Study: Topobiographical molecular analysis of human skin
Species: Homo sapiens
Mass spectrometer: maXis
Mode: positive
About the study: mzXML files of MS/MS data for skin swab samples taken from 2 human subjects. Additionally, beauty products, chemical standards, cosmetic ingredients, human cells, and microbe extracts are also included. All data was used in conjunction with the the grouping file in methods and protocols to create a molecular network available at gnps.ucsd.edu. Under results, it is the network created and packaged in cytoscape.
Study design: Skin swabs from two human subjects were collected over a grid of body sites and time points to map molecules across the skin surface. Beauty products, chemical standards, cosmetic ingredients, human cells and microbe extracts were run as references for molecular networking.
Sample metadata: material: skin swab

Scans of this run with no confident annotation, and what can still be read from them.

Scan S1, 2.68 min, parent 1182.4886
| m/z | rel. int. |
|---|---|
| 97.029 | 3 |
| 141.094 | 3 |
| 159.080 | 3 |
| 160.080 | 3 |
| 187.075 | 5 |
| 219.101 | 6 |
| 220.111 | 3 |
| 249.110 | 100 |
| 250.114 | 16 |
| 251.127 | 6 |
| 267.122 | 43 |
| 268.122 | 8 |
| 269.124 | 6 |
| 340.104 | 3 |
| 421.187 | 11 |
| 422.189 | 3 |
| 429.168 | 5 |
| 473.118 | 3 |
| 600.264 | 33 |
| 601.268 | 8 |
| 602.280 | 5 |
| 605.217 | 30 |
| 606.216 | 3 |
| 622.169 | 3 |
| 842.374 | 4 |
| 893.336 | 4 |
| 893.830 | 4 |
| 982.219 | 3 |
Tentatively Lyoniresinol 9'-glucoside, COc1cc(C2c3c(cc(OC)c(O)c3OC)CC(CO)C2COC2OC(CO)C(O)C(O)C2O)cc(OC)c1O or a related isomer (C28H38O13, [2M+NH4]+). Another ion of the same compound would help confirm this.
Assigned peaks: 187.075 = C12H11O2+; 219.101 = C13H15O3+; 249.110 = C14H17O4+; 251.127 = C14H19O4+; 267.122 = C14H19O5+

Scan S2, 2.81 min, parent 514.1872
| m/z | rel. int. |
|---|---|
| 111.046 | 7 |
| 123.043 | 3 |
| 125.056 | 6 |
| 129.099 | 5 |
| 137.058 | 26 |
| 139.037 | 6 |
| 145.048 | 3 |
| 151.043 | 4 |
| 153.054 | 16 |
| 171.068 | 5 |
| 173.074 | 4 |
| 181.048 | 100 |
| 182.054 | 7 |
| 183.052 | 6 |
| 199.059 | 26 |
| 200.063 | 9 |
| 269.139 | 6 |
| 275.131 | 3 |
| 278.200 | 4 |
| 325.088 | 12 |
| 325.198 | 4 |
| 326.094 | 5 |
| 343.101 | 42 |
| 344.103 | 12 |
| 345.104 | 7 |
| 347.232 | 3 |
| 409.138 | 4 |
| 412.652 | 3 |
Ion formula probably C23H32NO12+.
Assigned peaks: 137.058 = C8H9O2+; 139.037 = C7H7O3+; 153.054 = C8H9O3+; 181.048 = C9H9O4+; 199.059 = C9H11O5+; 325.088 = C15H17O8+; 343.101 = C15H19O9+
Candidates for C23H28O12 [M+NH4]+, with the chance of each: 10% COc1cc(C(=O)OCC2OC(OCCc3ccc(O)c(O)c3)C(O)C(O)C2O)cc(OC)c1O; 5% COc1cc(CO)ccc1OC1OC(COC(=O)c2cc(OC)c(O)c(OC)c2)C(O)C(O)C1O; 3% COc1cc(C(=O)OCC2OC(Oc3ccc(CCO)cc3O)C(O)C(O)C2O)cc(OC)c1O; 82% something else

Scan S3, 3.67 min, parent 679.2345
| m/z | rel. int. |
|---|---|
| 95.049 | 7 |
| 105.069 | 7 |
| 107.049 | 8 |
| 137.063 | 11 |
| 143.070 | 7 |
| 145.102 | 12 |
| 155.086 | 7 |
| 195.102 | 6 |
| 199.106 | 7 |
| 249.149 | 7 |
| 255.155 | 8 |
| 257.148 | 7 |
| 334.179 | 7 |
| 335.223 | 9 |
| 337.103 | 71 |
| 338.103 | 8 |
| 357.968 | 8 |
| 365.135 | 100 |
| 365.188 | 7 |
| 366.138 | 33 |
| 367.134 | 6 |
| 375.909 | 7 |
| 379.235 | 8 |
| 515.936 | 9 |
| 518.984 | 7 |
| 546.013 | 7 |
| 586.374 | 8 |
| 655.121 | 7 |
Ion C34H40NaO13+, likely [M+Na]+ of C34H40O13; structure open. Another ion of the same compound would help confirm this.
Assigned peaks: 95.049 = C6H7O+; 105.069 = C8H9+; 107.049 = C7H7O+; 143.070 = C7H11O3+; 145.102 = C11H13+; 155.086 = C12H11+; 195.102 = C11H15O3+; 199.106 = C12H16NaO+; 249.149 = C15H21O3+; 257.148 = C15H22NaO2+; 335.223 = C20H31O4+

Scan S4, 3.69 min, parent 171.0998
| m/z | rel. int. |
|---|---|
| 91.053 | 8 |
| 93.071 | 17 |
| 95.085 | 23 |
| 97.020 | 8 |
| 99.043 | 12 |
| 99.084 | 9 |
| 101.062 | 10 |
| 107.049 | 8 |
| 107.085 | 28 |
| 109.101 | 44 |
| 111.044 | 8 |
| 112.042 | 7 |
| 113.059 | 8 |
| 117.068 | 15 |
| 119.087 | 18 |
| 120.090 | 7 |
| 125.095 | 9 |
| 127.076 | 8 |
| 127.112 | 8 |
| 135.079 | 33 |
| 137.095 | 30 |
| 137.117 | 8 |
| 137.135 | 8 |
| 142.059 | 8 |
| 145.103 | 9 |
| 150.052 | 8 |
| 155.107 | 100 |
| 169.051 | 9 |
Ion formula probably C9H15O3+. A better scan would help confirm this.
Assigned peaks: 91.053 = C7H7+; 93.071 = C7H9+; 95.085 = C7H11+; 99.043 = C5H7O2+; 107.049 = C7H7O+; 107.085 = C8H11+; 109.101 = C8H13+; 111.044 = C6H7O2+; 113.059 = C6H9O2+; 117.068 = C9H9+; 125.095 = C8H13O+; 127.076 = C7H11O2+; 127.112 = C8H15O+; 135.079 = C9H11O+

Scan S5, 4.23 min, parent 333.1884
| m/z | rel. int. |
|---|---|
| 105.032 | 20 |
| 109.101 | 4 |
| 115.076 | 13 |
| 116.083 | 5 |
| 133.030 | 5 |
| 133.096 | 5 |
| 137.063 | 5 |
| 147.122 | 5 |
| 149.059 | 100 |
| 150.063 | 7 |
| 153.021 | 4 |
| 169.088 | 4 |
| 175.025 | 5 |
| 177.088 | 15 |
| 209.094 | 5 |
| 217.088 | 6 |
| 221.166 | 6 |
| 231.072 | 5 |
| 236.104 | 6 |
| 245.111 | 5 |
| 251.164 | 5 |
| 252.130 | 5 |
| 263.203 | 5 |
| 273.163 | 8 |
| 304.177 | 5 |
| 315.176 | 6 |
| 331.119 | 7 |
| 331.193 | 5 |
Ion C16H29O7+, likely [M+H]+ of C16H28O7; structure open. A better scan would help confirm this.
Assigned peaks: 105.032 = C7H5O+; 109.101 = C8H13+; 115.076 = C6H11O2+; 149.059 = C9H9O2+; 177.088 = C11H13O2+; 251.164 = C15H23O3+; 315.176 = C16H27O6+

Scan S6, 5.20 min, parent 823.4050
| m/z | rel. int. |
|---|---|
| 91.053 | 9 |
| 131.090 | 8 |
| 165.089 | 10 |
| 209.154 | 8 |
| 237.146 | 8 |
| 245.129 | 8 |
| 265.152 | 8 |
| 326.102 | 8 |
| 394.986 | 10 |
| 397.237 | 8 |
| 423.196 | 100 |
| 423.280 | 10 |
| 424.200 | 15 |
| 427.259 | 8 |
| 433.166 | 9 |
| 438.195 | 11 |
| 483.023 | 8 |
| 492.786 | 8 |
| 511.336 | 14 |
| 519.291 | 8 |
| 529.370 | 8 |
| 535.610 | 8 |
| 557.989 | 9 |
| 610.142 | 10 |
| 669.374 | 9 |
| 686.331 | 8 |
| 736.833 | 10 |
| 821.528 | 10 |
Tentatively (AA-BD)2 cylic, O=C1CCCCC(=O)OCCCCOC(=O)CCCCC(=O)OCCCCO1 or a related isomer (C20H32O8, [2M+Na]+). Another ion of the same compound would help confirm this.
Assigned peaks: 209.154 = C13H21O2+; 265.152 = C17H22NaO+; 423.280 = C26H40NaO3+

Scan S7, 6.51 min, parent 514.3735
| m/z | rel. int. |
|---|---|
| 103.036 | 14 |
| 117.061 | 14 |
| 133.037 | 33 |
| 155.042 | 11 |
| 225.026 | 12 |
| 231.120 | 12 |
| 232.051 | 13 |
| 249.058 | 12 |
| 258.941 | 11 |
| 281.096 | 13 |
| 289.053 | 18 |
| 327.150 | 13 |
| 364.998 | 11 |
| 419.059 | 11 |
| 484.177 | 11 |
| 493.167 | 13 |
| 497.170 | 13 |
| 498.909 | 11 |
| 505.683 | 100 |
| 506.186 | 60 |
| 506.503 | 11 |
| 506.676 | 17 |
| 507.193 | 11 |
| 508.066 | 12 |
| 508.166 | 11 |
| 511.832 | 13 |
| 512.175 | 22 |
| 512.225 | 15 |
Ion formula probably C28H52NO7+. Another ion of the same compound would help confirm this. Some main peaks are unassigned, so the spectrum may be mixed.

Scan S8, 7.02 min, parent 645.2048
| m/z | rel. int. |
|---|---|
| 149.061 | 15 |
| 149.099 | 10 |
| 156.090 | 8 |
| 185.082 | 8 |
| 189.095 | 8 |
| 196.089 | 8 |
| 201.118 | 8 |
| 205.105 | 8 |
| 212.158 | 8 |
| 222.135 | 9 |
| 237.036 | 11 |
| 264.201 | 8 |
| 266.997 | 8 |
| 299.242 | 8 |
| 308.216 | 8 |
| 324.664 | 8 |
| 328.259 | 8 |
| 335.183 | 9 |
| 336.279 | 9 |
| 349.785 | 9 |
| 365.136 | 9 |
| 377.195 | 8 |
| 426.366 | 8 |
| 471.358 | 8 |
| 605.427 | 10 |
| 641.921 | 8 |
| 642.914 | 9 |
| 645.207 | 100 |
Ion formula probably C34H38KO10+. Another ion of the same compound would help confirm this.

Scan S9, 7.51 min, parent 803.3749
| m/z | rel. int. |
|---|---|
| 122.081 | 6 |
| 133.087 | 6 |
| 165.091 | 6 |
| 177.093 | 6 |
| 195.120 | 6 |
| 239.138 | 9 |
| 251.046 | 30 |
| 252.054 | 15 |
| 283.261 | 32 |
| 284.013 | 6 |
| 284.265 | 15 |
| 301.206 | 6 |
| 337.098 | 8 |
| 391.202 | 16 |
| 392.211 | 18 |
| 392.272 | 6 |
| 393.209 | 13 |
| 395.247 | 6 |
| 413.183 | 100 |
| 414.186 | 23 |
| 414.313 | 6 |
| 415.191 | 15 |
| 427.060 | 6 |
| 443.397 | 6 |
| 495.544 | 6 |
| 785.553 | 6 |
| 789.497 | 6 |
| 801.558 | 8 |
Ion formula probably C44H62NaO8P2+. Another ion of the same compound would help confirm this.
Assigned peaks: 165.091 = C10H13O2+; 195.120 = C8H19O5+; 283.261 = C18H35O2+
